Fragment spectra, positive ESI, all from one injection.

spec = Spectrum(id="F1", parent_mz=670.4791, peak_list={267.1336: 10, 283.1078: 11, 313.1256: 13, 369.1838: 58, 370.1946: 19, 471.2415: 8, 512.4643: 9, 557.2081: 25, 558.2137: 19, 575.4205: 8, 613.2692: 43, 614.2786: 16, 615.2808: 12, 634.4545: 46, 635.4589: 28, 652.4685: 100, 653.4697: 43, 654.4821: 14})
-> Best ion formula, uncertain: C39H64N3O6+. Retention time: 495 s.

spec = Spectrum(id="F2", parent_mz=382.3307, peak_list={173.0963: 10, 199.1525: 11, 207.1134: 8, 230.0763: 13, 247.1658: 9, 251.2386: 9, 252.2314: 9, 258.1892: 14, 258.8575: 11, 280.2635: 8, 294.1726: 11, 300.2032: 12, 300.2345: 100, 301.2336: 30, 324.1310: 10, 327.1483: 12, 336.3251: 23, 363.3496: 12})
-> Best ion formula, uncertain: C23H44NO3+. Retention time: 498 s.

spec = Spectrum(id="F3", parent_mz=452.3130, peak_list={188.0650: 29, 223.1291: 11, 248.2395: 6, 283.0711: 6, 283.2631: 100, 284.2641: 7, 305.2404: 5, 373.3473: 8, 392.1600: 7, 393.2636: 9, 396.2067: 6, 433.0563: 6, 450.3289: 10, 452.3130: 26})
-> Tentative formulas, best first: C22H47NO6P+ (score 0.14, explains 34%). Retention time: 509 s.

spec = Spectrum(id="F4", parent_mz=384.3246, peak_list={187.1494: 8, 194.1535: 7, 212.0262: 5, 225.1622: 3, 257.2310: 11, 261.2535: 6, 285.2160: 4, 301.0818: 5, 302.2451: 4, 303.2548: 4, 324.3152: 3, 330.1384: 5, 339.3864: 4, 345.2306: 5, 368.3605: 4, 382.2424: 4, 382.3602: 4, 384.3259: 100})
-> The ion is C26H42NO+. A better scan would help confirm this. Retention time: 526 s.

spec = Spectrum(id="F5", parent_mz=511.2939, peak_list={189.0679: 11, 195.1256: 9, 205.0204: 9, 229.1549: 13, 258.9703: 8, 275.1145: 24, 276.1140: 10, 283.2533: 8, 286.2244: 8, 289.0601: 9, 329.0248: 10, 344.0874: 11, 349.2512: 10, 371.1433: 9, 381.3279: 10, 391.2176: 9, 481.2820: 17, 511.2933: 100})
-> The ion is C29H45NaO4P+. This ion alone may not settle the call. Retention time: 529 s.

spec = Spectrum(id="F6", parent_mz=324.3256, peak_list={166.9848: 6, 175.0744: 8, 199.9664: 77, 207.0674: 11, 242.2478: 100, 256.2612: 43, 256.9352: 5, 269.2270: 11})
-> C21H42NO+; most likely C21H41NO as [M+H]+. No structure assigned. Retention time: 533 s.

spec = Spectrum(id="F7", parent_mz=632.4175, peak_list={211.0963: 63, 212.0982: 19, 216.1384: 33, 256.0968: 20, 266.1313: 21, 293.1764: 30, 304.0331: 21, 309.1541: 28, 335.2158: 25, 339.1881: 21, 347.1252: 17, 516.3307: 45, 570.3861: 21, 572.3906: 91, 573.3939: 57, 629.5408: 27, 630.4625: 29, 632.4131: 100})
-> Best ion formula, uncertain: C36H58NO8+. A better scan would help confirm this. Retention time: 541 s.

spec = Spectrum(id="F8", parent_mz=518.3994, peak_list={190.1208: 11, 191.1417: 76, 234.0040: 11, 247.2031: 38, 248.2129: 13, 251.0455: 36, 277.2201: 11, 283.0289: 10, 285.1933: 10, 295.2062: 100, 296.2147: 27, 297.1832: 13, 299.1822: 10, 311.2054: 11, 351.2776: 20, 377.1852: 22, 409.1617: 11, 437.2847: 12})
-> The ion is C35H52NO2+. A better scan would help confirm this. Retention time: 544 s.

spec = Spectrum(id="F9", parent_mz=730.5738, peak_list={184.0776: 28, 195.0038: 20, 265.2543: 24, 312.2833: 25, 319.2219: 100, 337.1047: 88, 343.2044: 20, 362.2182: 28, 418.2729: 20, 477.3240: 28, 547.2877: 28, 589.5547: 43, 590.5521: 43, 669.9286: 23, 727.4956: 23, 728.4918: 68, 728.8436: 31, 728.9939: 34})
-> The ion is C41H81NO7P+. A better scan would help confirm this. Retention time: 563 s.

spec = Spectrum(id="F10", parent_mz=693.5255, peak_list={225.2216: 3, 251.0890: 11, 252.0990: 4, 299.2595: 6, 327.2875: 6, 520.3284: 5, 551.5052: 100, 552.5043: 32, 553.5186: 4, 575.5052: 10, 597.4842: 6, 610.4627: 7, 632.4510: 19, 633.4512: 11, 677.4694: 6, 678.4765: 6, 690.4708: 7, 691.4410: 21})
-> Best ion formula, uncertain: C37H75NO8P+. What was isolated is the M+1 isotope of that ion. Estimated probability 0.58. Retention time: 584 s.

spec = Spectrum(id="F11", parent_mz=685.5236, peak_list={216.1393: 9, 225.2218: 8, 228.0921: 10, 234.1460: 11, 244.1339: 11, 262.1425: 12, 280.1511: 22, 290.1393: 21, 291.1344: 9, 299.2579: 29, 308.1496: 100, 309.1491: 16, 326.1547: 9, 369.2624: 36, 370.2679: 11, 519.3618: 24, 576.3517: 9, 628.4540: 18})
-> Best ion formula, uncertain: C39H73O9+. A better scan would help confirm this. Retention time: 587 s.

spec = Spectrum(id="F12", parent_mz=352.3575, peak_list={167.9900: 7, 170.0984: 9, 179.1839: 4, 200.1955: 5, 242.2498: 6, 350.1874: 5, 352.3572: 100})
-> Best ion formula, uncertain: C23H46NO+. A better scan would help confirm this. Retention time: 595 s.

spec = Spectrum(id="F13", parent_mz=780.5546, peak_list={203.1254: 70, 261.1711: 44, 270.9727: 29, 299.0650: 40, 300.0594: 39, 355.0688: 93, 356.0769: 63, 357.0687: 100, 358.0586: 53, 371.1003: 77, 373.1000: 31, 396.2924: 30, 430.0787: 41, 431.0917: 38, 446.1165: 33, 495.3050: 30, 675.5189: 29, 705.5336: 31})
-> Best ion formula, uncertain: C44H79NO8P+. A better scan would help confirm this. Retention time: 600 s.

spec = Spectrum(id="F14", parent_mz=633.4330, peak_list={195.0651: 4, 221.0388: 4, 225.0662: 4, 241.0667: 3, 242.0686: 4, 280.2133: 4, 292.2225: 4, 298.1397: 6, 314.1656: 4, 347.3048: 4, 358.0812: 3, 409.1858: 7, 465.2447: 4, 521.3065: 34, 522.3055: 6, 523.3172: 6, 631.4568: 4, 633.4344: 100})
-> Best ion formula, uncertain: C35H62NaO8+. Estimated probability 0.79. Retention time: 614 s.
Peak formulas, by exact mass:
  m/z 195.0651 C10H11O4+
  m/z 465.2447 C23H38NaO8+
  m/z 521.3065 C27H46NaO8+
  m/z 633.4344 C35H62NaO8+ precursor

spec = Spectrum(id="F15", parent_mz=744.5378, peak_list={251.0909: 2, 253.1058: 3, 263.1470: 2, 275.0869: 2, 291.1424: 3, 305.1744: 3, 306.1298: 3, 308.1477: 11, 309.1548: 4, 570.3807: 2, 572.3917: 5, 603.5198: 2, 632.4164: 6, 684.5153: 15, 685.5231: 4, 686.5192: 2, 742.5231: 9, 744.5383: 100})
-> Precursor loses C2H4O2 to 684.5153, C2H8NO4P to 603.5198. Retention time: 623 s.

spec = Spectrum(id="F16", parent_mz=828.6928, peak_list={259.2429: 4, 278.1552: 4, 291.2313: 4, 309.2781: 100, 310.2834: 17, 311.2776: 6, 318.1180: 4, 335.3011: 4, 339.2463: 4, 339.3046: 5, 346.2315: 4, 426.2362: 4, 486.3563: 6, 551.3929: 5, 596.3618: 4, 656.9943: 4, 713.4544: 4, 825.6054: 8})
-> Tentatively CCCCCCCCC=CCCCCCCCC(=O)OCCOCCOCCOCCOCCOCCOC(=O)CCCCCCCC=CCCCCCCCC or a related isomer (C48H90O9, [M+NH4]+). A better scan would help confirm this. Estimated probability 0.60. Retention time: 636 s.
Chance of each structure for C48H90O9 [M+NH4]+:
  CCCCCCCCC=CCCCCCCCC(=O)OCCOCCOCCOCCOCCOCCOC(=O)CCCCCCCC=CCCCCCCCC, p=0.60
  not listed, p=0.40
Peak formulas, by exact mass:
  m/z 309.2781 C20H37O2+
  m/z 339.3046 C25H39+

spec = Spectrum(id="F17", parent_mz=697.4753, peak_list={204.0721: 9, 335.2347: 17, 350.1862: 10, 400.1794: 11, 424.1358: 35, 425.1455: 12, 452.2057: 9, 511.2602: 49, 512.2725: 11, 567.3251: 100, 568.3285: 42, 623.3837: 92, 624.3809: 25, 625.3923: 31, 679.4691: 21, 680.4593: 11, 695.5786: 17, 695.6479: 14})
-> Best ion formula, uncertain: C40H68NNaO5P+. What was isolated is the M+1 isotope of that ion. Estimated probability 0.70. Retention time: 642 s.

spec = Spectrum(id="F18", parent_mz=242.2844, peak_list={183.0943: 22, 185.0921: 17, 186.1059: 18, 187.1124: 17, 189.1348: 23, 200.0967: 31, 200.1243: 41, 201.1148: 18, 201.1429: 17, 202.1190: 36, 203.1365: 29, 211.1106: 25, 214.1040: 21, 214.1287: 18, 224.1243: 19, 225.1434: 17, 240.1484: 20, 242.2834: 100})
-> Best ion formula, uncertain: C16H36N+. Some main peaks are unassigned, so the spectrum may be mixed. Retention time: 728 s.

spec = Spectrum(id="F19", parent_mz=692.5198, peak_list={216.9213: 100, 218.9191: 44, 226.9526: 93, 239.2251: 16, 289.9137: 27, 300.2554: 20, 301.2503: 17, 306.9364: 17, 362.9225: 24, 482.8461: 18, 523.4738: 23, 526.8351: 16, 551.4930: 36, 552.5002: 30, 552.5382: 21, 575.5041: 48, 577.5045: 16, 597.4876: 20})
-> Reads as inorganic or metal-containing ion. Estimated probability 0.65. Retention time: 728 s.

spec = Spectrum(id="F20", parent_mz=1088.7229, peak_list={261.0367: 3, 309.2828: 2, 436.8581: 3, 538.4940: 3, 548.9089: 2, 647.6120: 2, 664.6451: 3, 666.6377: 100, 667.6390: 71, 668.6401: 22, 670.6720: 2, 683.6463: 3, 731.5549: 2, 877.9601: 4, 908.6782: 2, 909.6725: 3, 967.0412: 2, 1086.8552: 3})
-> Best ion formula, uncertain: C54H107NO18P+. Likely class: Sphingolipids. Estimated probability 0.73. Retention time: 731 s.
Chance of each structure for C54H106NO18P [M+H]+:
  MIPC t18:0/24:0, CCCCCCCCCCCCCCCCCCCCCCC(O)C(=O)NC(COP(=O)(O)OC1C(O)C(O)C(O)C(O)C1OC1OC(CO)C(O)C(O)C1O)C(O)C(O)CCCCCCCCCCCCCC, p=0.14
  not listed, p=0.86
Peak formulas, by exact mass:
  m/z 666.6377 C42H84NO4+

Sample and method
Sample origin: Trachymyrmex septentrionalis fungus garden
Instrument: maXis
Sample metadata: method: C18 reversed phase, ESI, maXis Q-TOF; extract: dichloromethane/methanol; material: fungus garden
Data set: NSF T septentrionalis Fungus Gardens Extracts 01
